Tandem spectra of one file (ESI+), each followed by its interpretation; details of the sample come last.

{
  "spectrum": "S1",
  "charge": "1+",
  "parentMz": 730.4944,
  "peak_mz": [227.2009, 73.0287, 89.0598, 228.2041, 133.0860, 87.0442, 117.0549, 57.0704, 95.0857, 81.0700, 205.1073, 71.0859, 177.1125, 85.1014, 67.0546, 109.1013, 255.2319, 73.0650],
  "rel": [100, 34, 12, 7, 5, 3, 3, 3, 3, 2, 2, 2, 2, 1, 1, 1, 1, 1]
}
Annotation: [M+NH4]+ of C35H68O14; a weak lead is CCCCCCCCCCCC(=O)OCCOCCOCCOCCOCCOCCOCCOCCOCCOCCOCCC(=O)O or something close to it. Confidence 0.51. Observed at 431 s.
Ranked candidates for C35H68O14 [M+NH4]+: CCCCCCCCCCCC(=O)OCCOCCOCCOCCOCCOCCOCCOCCOCCOCCOCCC(=O)O: 35%; CCCCCCCCCCCC(=O)OCCOCCOCCOCCOCCOCCOCCOCCOCCOCCOCC(=O)OC: 18%; something else: 47%

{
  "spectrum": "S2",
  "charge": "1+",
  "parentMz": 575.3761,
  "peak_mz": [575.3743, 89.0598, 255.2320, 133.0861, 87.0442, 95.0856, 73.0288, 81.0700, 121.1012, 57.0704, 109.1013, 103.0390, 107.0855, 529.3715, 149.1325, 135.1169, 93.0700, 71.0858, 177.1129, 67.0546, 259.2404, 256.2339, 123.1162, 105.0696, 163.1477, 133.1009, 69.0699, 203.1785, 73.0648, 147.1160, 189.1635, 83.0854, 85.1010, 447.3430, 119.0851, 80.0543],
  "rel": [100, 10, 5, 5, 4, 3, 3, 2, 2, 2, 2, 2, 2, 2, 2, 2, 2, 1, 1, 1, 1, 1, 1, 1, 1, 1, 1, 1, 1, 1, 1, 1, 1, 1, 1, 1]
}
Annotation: Mass differences fit CH2O2 to 529.3715. Fragments with one fitting formula: 121.1012 C9H13+, 109.1013 C8H13+, 95.0856 C7H11+, 89.0598 C4H9O2+, 87.0442 C4H7O2+, 81.0700 C6H9+, 73.0288 C3H5O2+, 57.0704 C4H9+. Ranked ion formulas (unconfirmed): C30H55O10+ (score 0.16, explains 92%). Observed at 436 s.

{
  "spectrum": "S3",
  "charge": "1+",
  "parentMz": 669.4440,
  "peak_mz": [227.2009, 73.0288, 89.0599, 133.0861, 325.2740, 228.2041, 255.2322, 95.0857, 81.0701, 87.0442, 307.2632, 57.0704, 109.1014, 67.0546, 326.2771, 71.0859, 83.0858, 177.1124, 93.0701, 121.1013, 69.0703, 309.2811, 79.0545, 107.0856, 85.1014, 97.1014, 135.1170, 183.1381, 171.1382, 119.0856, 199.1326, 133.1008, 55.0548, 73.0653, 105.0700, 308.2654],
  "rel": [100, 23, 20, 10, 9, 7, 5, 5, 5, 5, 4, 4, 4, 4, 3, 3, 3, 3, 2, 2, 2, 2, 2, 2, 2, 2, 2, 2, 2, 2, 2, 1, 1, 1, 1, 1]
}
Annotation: Ion formula probably C33H65O13+. Another ion of the same compound would help confirm this. Confidence 0.76. Observed at 433 s.

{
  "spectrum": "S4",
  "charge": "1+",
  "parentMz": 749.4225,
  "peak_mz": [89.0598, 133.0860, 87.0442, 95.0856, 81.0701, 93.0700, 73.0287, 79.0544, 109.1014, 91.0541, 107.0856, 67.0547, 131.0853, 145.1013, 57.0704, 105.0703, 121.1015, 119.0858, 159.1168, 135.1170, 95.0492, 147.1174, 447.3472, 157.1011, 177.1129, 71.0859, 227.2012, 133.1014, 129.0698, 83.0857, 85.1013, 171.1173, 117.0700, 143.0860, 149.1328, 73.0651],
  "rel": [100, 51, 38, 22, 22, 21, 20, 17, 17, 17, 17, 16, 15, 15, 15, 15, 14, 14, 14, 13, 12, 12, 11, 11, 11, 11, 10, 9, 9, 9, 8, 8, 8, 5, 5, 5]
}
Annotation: Fragments with one fitting formula: 109.1014 C8H13+, 95.0856 C7H11+, 93.0700 C7H9+, 89.0598 C4H9O2+, 87.0442 C4H7O2+, 81.0701 C6H9+, 79.0544 C6H7+, 73.0287 C3H5O2+. Ranked ion formulas (unconfirmed): C44H61O10+ (score 0.13, explains 100%). Observed at 433 s.

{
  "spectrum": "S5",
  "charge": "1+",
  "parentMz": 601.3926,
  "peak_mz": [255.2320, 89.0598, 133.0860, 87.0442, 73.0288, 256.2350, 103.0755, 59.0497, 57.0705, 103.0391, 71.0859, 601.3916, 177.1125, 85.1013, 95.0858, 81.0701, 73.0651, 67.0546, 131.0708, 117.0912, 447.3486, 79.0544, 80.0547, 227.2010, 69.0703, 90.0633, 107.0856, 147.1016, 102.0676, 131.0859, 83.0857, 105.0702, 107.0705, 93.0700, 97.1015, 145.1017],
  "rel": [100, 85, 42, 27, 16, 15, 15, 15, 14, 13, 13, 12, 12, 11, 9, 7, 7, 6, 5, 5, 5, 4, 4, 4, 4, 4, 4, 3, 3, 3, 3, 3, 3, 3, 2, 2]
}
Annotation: Fragments with one fitting formula: 103.0755 C5H11O2+, 103.0391 C4H7O3+, 89.0598 C4H9O2+, 87.0442 C4H7O2+, 73.0288 C3H5O2+, 71.0859 C5H11+, 59.0497 C3H7O+, 57.0705 C4H9+. Ranked ion formulas (unconfirmed): C32H57O10+ (score 0.30, explains 95%). Observed at 432 s.

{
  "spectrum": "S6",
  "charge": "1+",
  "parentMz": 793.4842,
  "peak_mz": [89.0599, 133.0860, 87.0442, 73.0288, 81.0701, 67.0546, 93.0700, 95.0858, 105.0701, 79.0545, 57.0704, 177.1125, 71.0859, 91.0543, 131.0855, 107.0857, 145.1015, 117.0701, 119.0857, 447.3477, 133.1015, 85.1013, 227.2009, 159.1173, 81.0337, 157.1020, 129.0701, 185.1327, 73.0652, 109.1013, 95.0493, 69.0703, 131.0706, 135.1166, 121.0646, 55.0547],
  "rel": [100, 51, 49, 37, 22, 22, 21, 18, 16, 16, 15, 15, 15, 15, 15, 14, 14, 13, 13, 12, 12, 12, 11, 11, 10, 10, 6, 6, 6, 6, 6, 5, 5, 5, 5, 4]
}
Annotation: Fragments with one fitting formula: 105.0701 C8H9+, 95.0858 C7H11+, 93.0700 C7H9+, 89.0599 C4H9O2+, 87.0442 C4H7O2+, 81.0701 C6H9+, 73.0288 C3H5O2+, 67.0546 C5H7+. Observed at 434 s.

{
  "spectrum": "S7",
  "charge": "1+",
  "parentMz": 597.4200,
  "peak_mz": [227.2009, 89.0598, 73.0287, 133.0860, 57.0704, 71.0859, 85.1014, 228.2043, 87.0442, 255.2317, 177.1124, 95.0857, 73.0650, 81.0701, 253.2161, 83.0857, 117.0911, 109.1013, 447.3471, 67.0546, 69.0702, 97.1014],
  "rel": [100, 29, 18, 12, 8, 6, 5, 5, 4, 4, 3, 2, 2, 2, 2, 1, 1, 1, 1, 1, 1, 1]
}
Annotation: Ion formula probably C30H61O11+. Confidence 0.68. Observed at 434 s.
Ranked candidates for C30H60O11 [M+H]+: CCCCCCCCCCCC(=O)OCCOCCOCCOCCOCCOCCOCCOCCOCCO: 28%; something else: 72%

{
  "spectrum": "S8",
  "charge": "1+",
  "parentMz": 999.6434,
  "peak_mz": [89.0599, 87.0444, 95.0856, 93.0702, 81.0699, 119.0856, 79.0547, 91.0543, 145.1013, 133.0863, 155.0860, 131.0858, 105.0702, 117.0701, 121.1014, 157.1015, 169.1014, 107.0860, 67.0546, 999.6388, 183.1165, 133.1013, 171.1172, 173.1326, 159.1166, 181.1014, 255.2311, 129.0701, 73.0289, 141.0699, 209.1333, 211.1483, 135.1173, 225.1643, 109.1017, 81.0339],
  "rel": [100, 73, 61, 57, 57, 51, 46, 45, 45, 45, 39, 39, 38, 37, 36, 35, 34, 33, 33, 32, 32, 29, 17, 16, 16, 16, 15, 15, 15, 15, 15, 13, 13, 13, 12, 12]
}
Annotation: [M+Na]+ of C48H96O19; a weak lead is CCCCCCCCCCCCCC(=O)OCCOCCOCCOCCOCCOCCOCCOCCOCCOCCOCCOCCOCCOCCOCCOCCOCCO or something close to it. Another ion of the same compound would help confirm this. Confidence 0.63. Observed at 436 s.

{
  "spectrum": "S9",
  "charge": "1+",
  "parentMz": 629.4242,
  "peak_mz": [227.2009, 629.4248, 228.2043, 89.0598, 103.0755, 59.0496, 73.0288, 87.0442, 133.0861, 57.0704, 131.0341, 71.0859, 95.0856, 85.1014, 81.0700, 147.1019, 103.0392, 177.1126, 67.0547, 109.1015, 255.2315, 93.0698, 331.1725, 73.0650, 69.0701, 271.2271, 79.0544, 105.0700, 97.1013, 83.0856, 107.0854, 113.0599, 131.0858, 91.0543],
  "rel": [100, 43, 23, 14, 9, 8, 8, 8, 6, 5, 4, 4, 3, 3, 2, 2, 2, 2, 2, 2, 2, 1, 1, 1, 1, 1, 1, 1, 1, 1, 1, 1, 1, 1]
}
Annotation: C32H62NaO10+; most likely C32H62O10 as [M+Na]+. No structure assigned. Another ion of the same compound would help confirm this. Confidence 0.79. Observed at 436 s.

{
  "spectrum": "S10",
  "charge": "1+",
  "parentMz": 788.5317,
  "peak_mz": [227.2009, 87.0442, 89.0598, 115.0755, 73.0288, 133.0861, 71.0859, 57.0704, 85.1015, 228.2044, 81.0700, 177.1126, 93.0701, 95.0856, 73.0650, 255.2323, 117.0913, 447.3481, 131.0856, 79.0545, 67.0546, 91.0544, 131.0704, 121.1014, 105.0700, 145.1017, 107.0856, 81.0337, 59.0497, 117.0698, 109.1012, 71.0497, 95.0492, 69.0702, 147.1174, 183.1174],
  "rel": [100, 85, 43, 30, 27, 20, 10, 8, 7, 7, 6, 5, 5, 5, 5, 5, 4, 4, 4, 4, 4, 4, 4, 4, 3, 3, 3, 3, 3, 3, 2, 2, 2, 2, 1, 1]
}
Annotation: [M+NH4]+ of C38H74O15; a weak lead is CCCCCCCCCCCC(=O)OCCOCCOCCOCCOCCOCCOCCOCCOCCOCCOCCOCCOC(C)=O or something close to it. Confidence 0.51. Observed at 434 s.
Ranked candidates for C38H74O15 [M+NH4]+: CCCCCCCCCCCC(=O)OCCOCCOCCOCCOCCOCCOCCOCCOCCOCCOCCOCCOC(C)=O: 37%; CCCCCCCCCCCC(=O)OCCOCCOCCOCCOCCOCCOCCOCCOCCOCCOCCOCCC(=O)OC: 11%; something else: 52%

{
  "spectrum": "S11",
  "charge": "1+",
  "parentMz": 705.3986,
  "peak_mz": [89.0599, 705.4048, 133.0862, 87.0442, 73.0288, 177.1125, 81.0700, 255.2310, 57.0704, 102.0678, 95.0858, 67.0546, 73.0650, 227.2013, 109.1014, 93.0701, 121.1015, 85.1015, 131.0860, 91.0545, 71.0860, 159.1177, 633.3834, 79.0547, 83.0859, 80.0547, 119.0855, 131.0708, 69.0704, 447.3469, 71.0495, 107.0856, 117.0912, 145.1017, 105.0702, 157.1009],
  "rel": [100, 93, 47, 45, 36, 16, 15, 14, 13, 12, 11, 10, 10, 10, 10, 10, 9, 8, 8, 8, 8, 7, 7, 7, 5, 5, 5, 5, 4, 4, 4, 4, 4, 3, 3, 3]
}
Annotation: Fragments with one fitting formula: 95.0858 C7H11+, 89.0599 C4H9O2+, 87.0442 C4H7O2+, 81.0700 C6H9+, 73.0650 C4H9O+, 73.0288 C3H5O2+, 67.0546 C5H7+, 57.0704 C4H9+. Ranked ion formulas (unconfirmed): C42H57O9+ (score 0.66, explains 100%). The first would be C42H56O9 as [M+H]+. Observed at 433 s.

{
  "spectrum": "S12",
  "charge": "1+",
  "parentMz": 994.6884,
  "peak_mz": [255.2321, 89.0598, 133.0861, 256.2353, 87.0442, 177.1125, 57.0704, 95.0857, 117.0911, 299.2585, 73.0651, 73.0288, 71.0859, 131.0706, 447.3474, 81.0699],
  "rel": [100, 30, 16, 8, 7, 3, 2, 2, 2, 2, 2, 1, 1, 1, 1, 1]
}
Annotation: [M+NH4]+ of C48H96O19; a weak lead is CCCCCCCCCCCCCC(=O)OCCOCCOCCOCCOCCOCCOCCOCCOCCOCCOCCOCCOCCOCCOCCOCCOCCO or something close to it. Confidence 0.69. Observed at 436 s.
Ranked candidates for C48H96O19 [M+NH4]+: CCCCCCCCCCCCCC(=O)OCCOCCOCCOCCOCCOCCOCCOCCOCCOCCOCCOCCOCCOCCOCCOCCOCCO: 69%; something else: 31%

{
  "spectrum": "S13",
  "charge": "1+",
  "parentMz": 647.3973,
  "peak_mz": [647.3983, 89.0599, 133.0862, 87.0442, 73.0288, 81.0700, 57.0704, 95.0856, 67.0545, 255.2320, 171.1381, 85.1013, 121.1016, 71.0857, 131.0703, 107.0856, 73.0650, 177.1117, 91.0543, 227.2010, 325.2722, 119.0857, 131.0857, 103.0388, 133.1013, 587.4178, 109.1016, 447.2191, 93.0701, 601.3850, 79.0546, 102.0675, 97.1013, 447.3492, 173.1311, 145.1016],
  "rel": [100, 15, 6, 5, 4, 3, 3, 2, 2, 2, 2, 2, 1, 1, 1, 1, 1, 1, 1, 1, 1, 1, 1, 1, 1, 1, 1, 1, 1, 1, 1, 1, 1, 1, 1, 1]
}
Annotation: C31H60NaO12+; most likely C31H60O12 as [M+Na]+. No structure assigned. Another ion of the same compound would help confirm this. Confidence 0.87. Observed at 435 s.

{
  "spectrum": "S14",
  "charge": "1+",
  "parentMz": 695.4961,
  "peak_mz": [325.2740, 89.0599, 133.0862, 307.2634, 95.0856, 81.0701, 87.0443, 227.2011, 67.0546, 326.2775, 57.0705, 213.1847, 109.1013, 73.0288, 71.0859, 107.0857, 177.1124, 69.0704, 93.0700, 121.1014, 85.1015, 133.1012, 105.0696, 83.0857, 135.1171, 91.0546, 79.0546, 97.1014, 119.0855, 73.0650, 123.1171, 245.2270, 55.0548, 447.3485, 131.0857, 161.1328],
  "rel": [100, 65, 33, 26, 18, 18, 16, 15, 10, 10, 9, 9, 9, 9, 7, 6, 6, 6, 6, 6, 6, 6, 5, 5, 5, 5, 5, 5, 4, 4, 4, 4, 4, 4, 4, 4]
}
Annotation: Fragments with one fitting formula: 109.1013 C8H13+, 95.0856 C7H11+, 89.0599 C4H9O2+, 87.0443 C4H7O2+, 81.0701 C6H9+, 73.0288 C3H5O2+, 67.0546 C5H7+, 57.0705 C4H9+. Ranked ion formulas (unconfirmed): C37H67N4O8+ (score 0.24, explains 96%). Observed at 433 s.

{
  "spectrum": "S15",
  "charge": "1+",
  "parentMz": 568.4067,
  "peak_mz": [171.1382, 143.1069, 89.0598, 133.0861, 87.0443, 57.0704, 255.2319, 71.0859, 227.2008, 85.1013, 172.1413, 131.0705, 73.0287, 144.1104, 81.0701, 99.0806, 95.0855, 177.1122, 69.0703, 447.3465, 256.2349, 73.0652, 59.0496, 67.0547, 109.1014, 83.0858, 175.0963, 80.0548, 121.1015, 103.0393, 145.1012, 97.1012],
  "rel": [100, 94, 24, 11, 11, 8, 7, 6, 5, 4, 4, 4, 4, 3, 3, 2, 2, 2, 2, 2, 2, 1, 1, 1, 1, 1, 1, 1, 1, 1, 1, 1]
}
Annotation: [M+NH4]+ of C28H54O10; a weak lead is CCCCCCCC(=O)OCCOCCOCCOCCOCCOCCOCCOC(=O)CCCCC or something close to it. Class: Fatty Acyls. Confidence 0.51. Observed at 433 s.
Ranked candidates for C28H54O10 [M+NH4]+: CCCCCCCC(=O)OCCOCCOCCOCCOCCOCCOCCOC(=O)CCCCC: 37%; CCCCCC(=O)OCCOCCOCCOCCOCCOCCOCCOC(=O)C(CC)CCCC: 17%; something else: 46%

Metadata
Mass spectrometer: Q Exactive
Study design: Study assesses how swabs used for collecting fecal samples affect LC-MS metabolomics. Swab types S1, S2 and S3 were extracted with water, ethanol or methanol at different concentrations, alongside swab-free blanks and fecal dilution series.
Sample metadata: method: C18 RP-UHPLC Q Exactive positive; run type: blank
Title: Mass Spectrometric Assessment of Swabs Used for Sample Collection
